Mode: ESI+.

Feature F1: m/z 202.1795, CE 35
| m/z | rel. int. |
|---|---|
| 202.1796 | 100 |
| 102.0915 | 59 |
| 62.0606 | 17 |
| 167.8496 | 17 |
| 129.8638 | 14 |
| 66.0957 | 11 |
[M+H]+ of C11H23NO2, probably 4-Hydroxy-1-(2-hydroxyethyl)-2,2,6,6-tetramethylpiperidine, CC1(C)CC(O)CC(C)(C)N1CCO. Retention time: 0.4 min.
Fragment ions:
  m/z 62.0606 C2H8NO+
  m/z 102.0915 C5H12NO+
  m/z 202.1796 precursor
Ranked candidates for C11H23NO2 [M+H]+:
  4-Hydroxy-1-(2-hydroxyethyl)-2,2,6,6-tetramethylpiperidine, CC1(C)CC(O)CC(C)(C)N1CCO, p=0.77
  1-(methoxymethyl)-2,2,6,6-tetramethylpiperidin-4-ol, COCN1C(C)(C)CC(O)CC1(C)C, p=0.04
  none of these, p=0.19

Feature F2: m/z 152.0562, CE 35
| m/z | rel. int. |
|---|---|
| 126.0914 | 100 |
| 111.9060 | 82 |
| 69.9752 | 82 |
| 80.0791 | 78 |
Ion formula probably C5H6N5O+. Much of the strong signal is not assigned to this ion. The spectrum may be mixed. Retention time: 3.9 min.

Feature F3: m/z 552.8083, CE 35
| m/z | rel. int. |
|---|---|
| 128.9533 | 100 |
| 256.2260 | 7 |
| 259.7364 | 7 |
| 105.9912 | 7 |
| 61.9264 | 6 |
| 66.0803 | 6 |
Reads as inorganic or metal-containing ion. Retention time: 0.3 min.

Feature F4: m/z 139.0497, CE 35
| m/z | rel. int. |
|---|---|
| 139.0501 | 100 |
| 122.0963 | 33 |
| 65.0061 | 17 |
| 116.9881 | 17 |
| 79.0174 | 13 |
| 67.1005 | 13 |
Ion formula probably C6H7N2O2+. The spectrum may be mixed. Retention time: 3.8 min.

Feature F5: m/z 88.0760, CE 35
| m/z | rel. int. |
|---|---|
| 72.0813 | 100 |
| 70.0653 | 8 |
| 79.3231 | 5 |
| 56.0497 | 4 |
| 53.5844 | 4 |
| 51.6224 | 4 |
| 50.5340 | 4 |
The ion is C4H10NO+. Retention time: 2.5 min.

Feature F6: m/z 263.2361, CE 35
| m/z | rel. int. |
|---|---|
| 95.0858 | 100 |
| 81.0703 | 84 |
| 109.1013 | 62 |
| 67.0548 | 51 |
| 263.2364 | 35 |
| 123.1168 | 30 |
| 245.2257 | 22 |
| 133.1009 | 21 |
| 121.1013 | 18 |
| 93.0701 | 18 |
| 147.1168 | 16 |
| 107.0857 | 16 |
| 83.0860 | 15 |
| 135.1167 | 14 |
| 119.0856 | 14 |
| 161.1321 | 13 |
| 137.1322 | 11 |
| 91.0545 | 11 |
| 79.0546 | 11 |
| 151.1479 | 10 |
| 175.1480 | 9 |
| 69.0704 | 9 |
The ion is C18H31O+. Class: Fatty Acyls. Retention time: 1.9 min.
Fragment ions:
  m/z 67.0548 C5H7+
  m/z 69.0704 C5H9+
  m/z 79.0546 C6H7+
  m/z 81.0703 C6H9+
  m/z 83.0860 C6H11+
  m/z 91.0545 C7H7+
  m/z 93.0701 C7H9+
  m/z 95.0858 C7H11+
  m/z 107.0857 C8H11+
  m/z 109.1013 C8H13+
  m/z 119.0856 C9H11+
  m/z 121.1013 C9H13+
  m/z 123.1168 C9H15+
  m/z 133.1009 C10H13+
  m/z 135.1167 C10H15+
  m/z 137.1322 C10H17+
  m/z 147.1168 C11H15+
  m/z 151.1479 C11H19+
  m/z 161.1321 C12H17+
  m/z 175.1480 C13H19+ (loss of C5H12O)
  m/z 245.2257 C18H29+ (loss of H2O)
  m/z 263.2364 precursor

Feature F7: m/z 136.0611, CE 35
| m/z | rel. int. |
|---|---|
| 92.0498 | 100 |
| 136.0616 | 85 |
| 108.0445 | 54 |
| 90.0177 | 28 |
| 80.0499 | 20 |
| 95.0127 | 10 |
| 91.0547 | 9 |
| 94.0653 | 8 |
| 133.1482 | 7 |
The ion is C5H6N5+. The spectrum may be mixed. Retention time: 2.8 min.

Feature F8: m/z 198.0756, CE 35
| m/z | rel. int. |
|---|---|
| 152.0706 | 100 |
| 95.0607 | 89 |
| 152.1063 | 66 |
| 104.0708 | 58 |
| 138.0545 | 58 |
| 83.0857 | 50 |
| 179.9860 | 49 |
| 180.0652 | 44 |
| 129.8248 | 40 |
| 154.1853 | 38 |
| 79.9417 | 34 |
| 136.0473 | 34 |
The ion is C9H12NO4+. The spectrum may be mixed. Retention time: 2.1 min.

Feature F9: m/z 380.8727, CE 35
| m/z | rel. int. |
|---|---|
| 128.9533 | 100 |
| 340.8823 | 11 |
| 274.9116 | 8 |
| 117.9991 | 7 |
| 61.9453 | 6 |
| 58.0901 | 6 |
Reads as inorganic or metal-containing ion. Retention time: 0.8 min.

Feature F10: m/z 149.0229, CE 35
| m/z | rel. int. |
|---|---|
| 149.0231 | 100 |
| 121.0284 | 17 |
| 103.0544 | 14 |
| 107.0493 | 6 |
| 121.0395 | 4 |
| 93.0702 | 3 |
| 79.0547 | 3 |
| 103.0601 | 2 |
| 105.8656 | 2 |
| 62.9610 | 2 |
The ion is C8H5O3+. Retention time: 3.3 min.

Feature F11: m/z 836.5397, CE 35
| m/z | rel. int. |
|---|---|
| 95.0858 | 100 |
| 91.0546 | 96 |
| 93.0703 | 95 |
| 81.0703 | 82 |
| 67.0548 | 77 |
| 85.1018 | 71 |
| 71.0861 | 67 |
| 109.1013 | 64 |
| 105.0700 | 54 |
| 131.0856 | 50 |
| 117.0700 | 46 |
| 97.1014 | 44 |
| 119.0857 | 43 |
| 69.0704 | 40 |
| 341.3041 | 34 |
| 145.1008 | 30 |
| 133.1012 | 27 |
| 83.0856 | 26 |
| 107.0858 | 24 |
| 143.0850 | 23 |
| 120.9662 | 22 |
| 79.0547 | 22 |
Ion C46H79NO10P+, likely [M+H]+ of C46H78NO10P; structure open. Class: Glycerophospholipids. Retention time: 1.6 min.
Fragment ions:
  m/z 67.0548 C5H7+
  m/z 69.0704 C5H9+
  m/z 71.0861 C5H11+
  m/z 79.0547 C6H7+
  m/z 81.0703 C6H9+
  m/z 83.0856 C6H11+
  m/z 85.1018 C6H13+
  m/z 91.0546 C7H7+
  m/z 93.0703 C7H9+
  m/z 95.0858 C7H11+
  m/z 97.1014 C7H13+
  m/z 105.0700 C8H9+
  m/z 107.0858 C8H11+
  m/z 109.1013 C8H13+
  m/z 117.0700 C9H9+
  m/z 119.0857 C9H11+
  m/z 131.0856 C10H11+
  m/z 133.1012 C10H13+
  m/z 143.0850 C11H11+
  m/z 145.1008 C11H13+
  m/z 341.3041 C21H41O3+

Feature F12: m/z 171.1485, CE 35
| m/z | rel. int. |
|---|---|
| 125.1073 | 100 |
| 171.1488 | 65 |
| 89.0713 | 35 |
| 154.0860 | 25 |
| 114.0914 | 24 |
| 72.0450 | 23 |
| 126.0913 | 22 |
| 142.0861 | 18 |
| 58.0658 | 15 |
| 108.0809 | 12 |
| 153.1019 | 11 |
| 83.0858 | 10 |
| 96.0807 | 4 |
Ion C9H19N2O+, likely [M+H]+ of C9H18N2O; structure open. The spectrum may be mixed. Retention time: 3.8 min.
Fragment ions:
  m/z 58.0658 C3H8N+
  m/z 72.0450 C3H6NO+ (loss of C6H13N)
  m/z 83.0858 C6H11+ (loss of C3H8N2O)
  m/z 89.0713 C3H9N2O+ (loss of C6H10)
  m/z 108.0809 C7H10N+ (loss of C2H9NO)
  m/z 114.0914 C6H12NO+ (loss of C3H7N)
  m/z 125.1073 C7H13N2+ (loss of C2H6O)
  m/z 126.0913 C7H12NO+ (loss of C2H7N)
  m/z 171.1488 precursor

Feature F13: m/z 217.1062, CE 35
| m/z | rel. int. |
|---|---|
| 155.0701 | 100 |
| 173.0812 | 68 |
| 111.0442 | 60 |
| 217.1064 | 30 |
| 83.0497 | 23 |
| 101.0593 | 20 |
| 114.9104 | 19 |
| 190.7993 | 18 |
[M+H]+ of C10H16O5; a weak lead is Lactone G (AA-DEG), O=C1CCCCC(=O)OCCOCCO1 or something close to it. Retention time: 1.5 min.
Fragment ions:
  m/z 83.0497 C5H7O+
  m/z 101.0593 C5H9O2+
  m/z 111.0442 C6H7O2+
  m/z 155.0701 C8H11O3+ (loss of C2H6O2)
  m/z 173.0812 C8H13O4+ (loss of C2H4O)
  m/z 217.1064 precursor
Ranked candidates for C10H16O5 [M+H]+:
  Lactone G (AA-DEG), O=C1CCCCC(=O)OCCOCCO1, p=0.30
  none of these, p=0.70

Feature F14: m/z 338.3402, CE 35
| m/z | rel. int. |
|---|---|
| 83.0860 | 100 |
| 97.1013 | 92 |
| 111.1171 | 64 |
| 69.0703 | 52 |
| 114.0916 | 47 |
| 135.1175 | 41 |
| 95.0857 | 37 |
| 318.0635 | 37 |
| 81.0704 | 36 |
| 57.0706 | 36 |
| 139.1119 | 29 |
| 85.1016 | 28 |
Ion C22H44NO+, likely [M+H]+ of C22H43NO; structure open. Retention time: 0.2 min.
Fragment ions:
  m/z 57.0706 C4H9+
  m/z 69.0703 C5H9+
  m/z 81.0704 C6H9+
  m/z 83.0860 C6H11+
  m/z 85.1016 C6H13+
  m/z 95.0857 C7H11+
  m/z 97.1013 C7H13+
  m/z 111.1171 C8H15+
  m/z 114.0916 C6H12NO+
  m/z 135.1175 C10H15+
  m/z 139.1119 C9H15O+

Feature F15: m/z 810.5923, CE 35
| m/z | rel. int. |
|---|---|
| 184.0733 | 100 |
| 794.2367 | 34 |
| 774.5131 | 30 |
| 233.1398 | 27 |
Ion formula probably C46H85NO8P+. A better scan would help confirm this. Retention time: 3.9 min.
Fragment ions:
  m/z 184.0733 C5H15NO4P+
  m/z 233.1398 C14H19NO2+•

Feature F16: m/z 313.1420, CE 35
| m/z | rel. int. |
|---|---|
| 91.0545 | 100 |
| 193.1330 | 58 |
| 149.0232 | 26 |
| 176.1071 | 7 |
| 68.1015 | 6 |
[M+H]+ of C19H20O4; probably Benzyl butyl phthalate, CCCCOC(=O)c1ccccc1C(=O)OCc1ccccc1 or a near isomer. Class: Benzene and substituted derivatives. Retention time: 1.5 min.
Fragment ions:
  m/z 91.0545 C7H7+
  m/z 149.0232 C8H5O3+
Ranked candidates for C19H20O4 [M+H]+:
  Benzyl butyl phthalate, CCCCOC(=O)c1ccccc1C(=O)OCc1ccccc1, p=0.37
  1-O-benzyl 2-O-(2-methylpropyl) benzene-1,2-dicarboxylate, CC(C)COC(=O)c1ccccc1C(=O)OCc1ccccc1, p=0.03
  none of these, p=0.60

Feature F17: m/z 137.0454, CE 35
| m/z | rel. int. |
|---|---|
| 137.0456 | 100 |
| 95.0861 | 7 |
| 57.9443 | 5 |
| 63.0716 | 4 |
Ion formula probably C5H5N4O+. Retention time: 3.0 min.

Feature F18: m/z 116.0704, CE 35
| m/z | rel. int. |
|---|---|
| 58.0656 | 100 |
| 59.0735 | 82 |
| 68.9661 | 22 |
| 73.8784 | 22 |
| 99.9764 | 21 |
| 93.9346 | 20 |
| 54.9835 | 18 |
Ion formula probably C5H10NO2+. Possibly formed in the source. Retention time: 4.0 min.
Fragment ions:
  m/z 58.0656 C3H8N+ (loss of C2H2O2)

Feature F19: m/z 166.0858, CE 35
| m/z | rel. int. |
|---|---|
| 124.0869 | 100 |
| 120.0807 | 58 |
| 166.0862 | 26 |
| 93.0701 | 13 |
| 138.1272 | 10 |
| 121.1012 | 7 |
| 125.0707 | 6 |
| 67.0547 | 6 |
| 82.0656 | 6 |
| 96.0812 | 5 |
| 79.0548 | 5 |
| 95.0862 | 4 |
The ion is C9H12NO2+. The spectrum may be mixed. Retention time: 2.1 min.

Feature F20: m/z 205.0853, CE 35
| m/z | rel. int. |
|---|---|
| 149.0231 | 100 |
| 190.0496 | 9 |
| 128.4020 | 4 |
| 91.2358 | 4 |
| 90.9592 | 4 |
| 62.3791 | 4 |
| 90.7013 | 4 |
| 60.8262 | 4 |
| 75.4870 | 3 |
The ion is C12H13O3+. Retention time: 0.7 min.
Fragment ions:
  m/z 149.0231 C8H5O3+ (loss of C4H8)
Ranked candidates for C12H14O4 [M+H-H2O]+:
  Monobutyl phthalate, CCCCOC(=O)c1ccccc1C(=O)O, p=0.11
  none of these, p=0.89

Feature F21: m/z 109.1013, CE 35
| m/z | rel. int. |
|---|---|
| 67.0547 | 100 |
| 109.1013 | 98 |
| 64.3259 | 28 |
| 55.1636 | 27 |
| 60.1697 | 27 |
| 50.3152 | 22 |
The ion is C8H13+. A better scan would help confirm this. Retention time: 0.4 min.

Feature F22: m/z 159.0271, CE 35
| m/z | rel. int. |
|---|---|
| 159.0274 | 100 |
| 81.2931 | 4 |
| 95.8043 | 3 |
The ion is C5H4N4NaO+. This ion alone may not settle the call. Retention time: 4.3 min.

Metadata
Source: Mus musculus
Instrument: Thermo Q Exactive Orbitrap
Method: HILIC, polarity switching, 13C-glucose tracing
Genotype: Akita (diabetic dam)
Material: placenta
This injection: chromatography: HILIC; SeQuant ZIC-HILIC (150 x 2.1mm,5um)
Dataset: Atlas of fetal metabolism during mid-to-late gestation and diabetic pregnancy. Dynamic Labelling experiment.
